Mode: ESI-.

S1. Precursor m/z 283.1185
[59.014:74.2] "C2H3O2-"
[99.045:100.0] "C5H7O2-"
[239.201:99.8]
[283.120:91.3] "C14H19O6- (precursor)"
Result: Tentative composition C14H19O6-. Estimated probability 0.75. The spectrum may be mixed. RT = 785 s Energy setting: 30.

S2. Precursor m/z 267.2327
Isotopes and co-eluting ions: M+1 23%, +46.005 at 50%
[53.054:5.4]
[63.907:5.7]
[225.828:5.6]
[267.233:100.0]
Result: Tentative composition C17H31O2-. A better scan would help confirm this. RT = 784 s Energy setting: 30.

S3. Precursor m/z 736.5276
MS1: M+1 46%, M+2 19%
[112.040:13.6] "C5H6NO2-"
[301.218:100.0] "C20H29O2-"
[303.235:20.4]
[452.314:30.5] "C22H47NO6P-"
[736.526:18.1] "C42H75NO7P- (precursor)"
Result: Tentative composition C42H75NO7P-. RT = 785 s Energy setting: 30.

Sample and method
Sample origin: Caenorhabditis elegans
Acquired on: Thermo Orbitrap ID-X Tribrid
Sample: medium: NGM plates with OP50, 51 mM NaCl; method: negative mode lipidomics, C18; genotype: wild type; material: whole worms (day 1 adults); time: day 1 adult; sample source: C.Elegans tissue
Title: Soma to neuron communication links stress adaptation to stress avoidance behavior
